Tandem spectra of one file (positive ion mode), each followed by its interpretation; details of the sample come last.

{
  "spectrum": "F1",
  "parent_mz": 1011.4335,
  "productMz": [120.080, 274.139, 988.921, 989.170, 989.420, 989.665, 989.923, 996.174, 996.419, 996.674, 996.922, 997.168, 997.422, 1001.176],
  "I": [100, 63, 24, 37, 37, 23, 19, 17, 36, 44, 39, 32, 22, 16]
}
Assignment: Small ions: 120.080 C8H10N+. Possible markers: 120.080 (phenylalanine immonium). Formula: undetermined. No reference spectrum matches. Observed at 298 s.

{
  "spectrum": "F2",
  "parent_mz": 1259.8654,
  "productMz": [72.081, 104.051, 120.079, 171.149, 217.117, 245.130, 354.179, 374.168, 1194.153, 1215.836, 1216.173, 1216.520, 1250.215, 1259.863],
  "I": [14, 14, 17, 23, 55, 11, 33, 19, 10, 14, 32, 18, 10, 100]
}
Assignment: Small ions: 171.149 C9H19N2O+, 72.081 C4H10N+. Formula: undetermined. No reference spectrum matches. Observed at 332 s.

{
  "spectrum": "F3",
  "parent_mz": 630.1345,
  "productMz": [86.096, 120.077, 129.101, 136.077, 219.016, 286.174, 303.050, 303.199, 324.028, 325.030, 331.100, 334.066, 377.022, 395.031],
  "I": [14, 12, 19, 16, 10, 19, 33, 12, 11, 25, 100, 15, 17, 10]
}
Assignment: Small ions: 86.096 C5H12N+. Formula: undetermined. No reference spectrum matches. Observed at 226 s.

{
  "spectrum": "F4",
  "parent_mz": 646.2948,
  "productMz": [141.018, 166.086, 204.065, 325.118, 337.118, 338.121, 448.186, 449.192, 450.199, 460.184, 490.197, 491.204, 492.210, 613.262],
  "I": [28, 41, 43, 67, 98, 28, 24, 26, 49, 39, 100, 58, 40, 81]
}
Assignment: Small ions: 166.086 C9H12NO2+. Formula: undetermined. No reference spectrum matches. Observed at 305 s.

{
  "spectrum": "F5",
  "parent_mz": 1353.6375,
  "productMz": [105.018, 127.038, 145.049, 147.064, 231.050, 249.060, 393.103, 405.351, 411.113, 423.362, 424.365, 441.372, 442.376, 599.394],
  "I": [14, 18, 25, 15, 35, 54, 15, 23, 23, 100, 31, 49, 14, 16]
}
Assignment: Tentative composition C63H101O31+. Observed at 270 s.
Peaks: 105.018 C3H5O4+; 127.038 C6H7O3+; 145.049 C6H9O4+; 147.064 C6H11O4+; 231.050 C9H11O7+; 249.060 C9H13O8+; 393.103 C15H21O12+; 405.351 C30H45+; 411.113 C15H23O13+; 423.362 C30H47O+; 441.372 C30H49O2+

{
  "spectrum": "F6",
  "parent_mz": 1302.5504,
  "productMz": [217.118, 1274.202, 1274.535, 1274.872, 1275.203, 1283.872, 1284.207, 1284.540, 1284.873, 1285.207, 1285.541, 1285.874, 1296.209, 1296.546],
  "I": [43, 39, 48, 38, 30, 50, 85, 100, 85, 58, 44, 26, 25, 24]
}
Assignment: Precursor loses H2O to 1284.540. Formula: undetermined. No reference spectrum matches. Observed at 327 s.

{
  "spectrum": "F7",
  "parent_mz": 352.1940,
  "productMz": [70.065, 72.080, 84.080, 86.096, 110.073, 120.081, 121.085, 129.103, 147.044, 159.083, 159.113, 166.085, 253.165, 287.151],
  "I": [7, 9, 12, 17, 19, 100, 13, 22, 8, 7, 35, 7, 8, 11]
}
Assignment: Small ions: 159.113 C7H15N2O2+, 120.081 C8H10N+, 86.096 C5H12N+, 84.080 C5H10N+, 72.080 C4H10N+, 70.065 C4H8N+. Possible markers: 120.081 (phenylalanine immonium), 86.096 (leucine or isoleucine immonium). Formula: undetermined. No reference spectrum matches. Observed at 196 s.

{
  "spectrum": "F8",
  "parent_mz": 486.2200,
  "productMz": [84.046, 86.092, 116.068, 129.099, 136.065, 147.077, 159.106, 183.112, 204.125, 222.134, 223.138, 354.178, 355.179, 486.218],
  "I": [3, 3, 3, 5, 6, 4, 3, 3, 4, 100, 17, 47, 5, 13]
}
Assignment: Tentative composition C23H33N3NaO7+. Another ion of the same compound would help confirm this. Observed at 184 s.

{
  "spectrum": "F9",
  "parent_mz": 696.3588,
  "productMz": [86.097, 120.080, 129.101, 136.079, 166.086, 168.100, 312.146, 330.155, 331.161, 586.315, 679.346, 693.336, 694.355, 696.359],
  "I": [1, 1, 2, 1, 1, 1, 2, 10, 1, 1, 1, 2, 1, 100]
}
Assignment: Small ions: 120.080 C8H10N+, 86.097 C5H12N+. Possible markers: 86.097 (leucine or isoleucine immonium). Formula: undetermined. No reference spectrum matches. Observed at 233 s.

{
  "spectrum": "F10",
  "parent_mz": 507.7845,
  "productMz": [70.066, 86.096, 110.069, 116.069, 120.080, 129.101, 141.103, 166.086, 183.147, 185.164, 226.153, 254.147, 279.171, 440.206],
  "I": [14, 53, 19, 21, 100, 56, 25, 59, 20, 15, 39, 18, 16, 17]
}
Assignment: Small ions: 120.080 C8H10N+, 86.096 C5H12N+. Possible markers: 120.080 (phenylalanine immonium), 86.096 (leucine or isoleucine immonium). Formula: undetermined. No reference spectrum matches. Observed at 230 s.

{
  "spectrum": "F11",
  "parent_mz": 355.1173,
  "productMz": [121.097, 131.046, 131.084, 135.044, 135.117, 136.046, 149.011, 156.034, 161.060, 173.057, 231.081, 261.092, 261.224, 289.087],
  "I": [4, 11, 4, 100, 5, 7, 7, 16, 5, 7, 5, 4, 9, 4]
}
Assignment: C20H19O6+; most likely C20H18O6 as [M+H]+. No structure assigned. This scan alone may not settle the call. Observed at 379 s.
Chance of each structure for C20H18O6 [M+H]+: Luteone, CC(C)=CCc1c(O)cc2occ(-c3ccc(O)cc3O)c(=O)c2c1O: 14%; 2,3-Dehydrokievitone, CC(C)=CCc1c(O)cc(O)c2c(=O)c(-c3ccc(O)cc3O)coc12: 5%; none of these: 81%
Peaks: 135.044 C8H7O2+; 161.060 C10H9O2+

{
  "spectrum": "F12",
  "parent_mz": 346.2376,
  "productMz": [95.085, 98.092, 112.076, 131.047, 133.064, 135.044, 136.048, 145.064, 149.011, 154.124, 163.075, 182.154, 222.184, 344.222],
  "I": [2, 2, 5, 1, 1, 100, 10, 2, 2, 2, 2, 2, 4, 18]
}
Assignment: Tentative composition C21H32NO3+. Likely class: Benzodioxoles. Observed at 440 s.
Peaks: 112.076 C6H10NO+; 135.044 C8H7O2+

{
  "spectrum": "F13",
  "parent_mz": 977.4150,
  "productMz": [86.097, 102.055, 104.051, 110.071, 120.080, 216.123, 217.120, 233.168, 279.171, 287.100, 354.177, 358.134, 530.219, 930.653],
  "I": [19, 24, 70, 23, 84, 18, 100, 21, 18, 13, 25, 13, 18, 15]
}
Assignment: Small ions: 120.080 C8H10N+, 110.071 C5H8N3+, 102.055 C4H8NO2+, 86.097 C5H12N+. Possible markers: 120.080 (phenylalanine immonium), 110.071 (histidine immonium), 86.097 (leucine or isoleucine immonium). Formula: undetermined. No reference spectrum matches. Observed at 327 s.

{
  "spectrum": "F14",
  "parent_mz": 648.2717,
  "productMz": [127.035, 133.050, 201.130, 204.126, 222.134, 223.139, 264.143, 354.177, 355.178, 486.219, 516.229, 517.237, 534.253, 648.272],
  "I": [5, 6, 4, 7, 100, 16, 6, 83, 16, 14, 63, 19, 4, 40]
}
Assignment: Precursor loses C5H8O4 to 516.229, C6H10O5 to 486.219. Small ions: 133.050 C6H5N4+. Formula: undetermined. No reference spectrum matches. Observed at 188 s.

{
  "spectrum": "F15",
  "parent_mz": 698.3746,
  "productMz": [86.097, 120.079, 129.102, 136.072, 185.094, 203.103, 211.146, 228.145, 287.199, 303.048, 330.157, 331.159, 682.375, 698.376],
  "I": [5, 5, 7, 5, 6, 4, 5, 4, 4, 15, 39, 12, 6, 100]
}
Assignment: Small ions: 129.102 C6H13N2O+. Formula: undetermined. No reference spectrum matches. Observed at 227 s.

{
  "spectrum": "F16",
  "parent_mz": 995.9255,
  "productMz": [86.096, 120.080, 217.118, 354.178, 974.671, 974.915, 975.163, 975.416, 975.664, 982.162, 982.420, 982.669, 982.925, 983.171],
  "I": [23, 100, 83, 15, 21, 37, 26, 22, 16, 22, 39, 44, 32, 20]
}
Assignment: Small ions: 120.080 C8H10N+, 86.096 C5H12N+. Possible markers: 120.080 (phenylalanine immonium), 86.096 (leucine or isoleucine immonium). Formula: undetermined. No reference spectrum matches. Observed at 297 s.

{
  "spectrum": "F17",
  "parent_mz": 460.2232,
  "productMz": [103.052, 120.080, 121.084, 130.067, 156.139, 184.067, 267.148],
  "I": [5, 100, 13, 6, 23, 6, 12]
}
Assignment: [M+H]+ of C27H29N3O4; a weak lead is NC(Cc1ccccc1)C(=O)NC(Cc1ccccc1)C(=O)NC(Cc1ccccc1)C(=O)O or something close to it. Observed at 273 s.
Chance of each structure for C27H29N3O4 [M+H]+: NC(Cc1ccccc1)C(=O)NC(Cc1ccccc1)C(=O)NC(Cc1ccccc1)C(=O)O: 68%; none of these: 32%
Peaks: 120.080 C8H10N+; 267.148 C17H19N2O+

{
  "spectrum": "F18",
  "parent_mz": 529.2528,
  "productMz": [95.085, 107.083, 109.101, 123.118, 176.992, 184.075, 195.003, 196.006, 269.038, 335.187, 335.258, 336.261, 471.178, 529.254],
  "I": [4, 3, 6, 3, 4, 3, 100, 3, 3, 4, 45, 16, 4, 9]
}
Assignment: Likely the lipid LPG 18:3 (C24H43O9P, [M+Na]+). Observed at 388 s.
Peaks: 95.085 C7H11+; 109.101 C8H13+; 176.992 C3H7NaO5P+; 195.003 C3H9NaO6P+; 335.258 C21H35O3+; 529.254 C24H43NaO9P+ (precursor)

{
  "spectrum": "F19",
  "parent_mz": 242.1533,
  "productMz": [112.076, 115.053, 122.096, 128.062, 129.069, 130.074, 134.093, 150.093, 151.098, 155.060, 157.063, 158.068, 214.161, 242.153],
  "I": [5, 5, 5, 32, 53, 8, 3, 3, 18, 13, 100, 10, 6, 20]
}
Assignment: Tentative composition C16H20NO+. This scan alone may not settle the call. Observed at 370 s.
Peaks: 112.076 C6H10NO+; 115.053 C9H7+; 122.096 C8H12N+; 128.062 C10H8+•; 129.069 C10H9+; 151.098 C9H13NO+•; 157.063 C11H9O+; 242.153 C16H20NO+ (precursor)

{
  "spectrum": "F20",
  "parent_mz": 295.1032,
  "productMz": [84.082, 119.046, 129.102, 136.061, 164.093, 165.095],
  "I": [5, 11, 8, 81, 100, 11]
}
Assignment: Small ions: 136.061 C5H6N5+, 129.102 C6H13N2O+. Possible markers: 136.061 (protonated adenine). Formula: undetermined. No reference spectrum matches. Observed at 62 s.

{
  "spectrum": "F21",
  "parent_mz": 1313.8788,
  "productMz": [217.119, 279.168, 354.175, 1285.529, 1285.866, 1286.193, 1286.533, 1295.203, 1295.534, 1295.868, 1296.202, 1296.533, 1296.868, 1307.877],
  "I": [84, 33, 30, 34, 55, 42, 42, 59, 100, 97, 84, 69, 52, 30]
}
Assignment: Precursor loses H2O to 1295.868. Formula: undetermined. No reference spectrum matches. Observed at 330 s.

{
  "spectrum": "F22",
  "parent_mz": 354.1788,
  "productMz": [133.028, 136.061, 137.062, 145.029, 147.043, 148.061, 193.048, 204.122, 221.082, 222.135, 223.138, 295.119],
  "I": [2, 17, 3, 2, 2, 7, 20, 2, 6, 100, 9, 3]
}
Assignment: Formula: undetermined. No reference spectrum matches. Observed at 140 s.

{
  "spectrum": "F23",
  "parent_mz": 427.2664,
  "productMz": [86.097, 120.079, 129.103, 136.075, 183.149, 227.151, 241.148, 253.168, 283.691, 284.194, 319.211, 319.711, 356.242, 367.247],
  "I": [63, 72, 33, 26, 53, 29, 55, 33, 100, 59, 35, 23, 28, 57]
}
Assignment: C19H35N6O5+; most likely C19H34N6O5 as [M+H]+. No structure assigned. This scan alone may not settle the call. Observed at 212 s.
Chance of each structure for C19H34N6O5 [M+H]+: CCOC(=O)C(CCCN=C(N)N)NC(=O)C(NC(=O)C1CCC(=O)N1)C(C)CC (in silico): 7%; CCOC(=O)C(CCCN=C(N)N)NC(=O)C(CC(C)C)NC(=O)C1CCC(=O)N1 (in silico): 7%; none of these: 86%
Peaks: 86.097 C5H12N+; 129.103 C6H13N2O+; 136.075 C8H10NO+; 183.149 C10H19N2O+; 284.194 C12H24N6O2+•; 319.211 C17H27N4O2+

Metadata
Source given for the study: food metagenome
Mass spectrometer: maXis
Study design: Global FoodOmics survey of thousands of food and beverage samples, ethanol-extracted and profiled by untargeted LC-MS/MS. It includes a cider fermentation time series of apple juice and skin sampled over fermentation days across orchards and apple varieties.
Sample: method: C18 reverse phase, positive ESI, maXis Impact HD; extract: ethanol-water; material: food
Dataset: GFOP - Food - Plate1-26;28
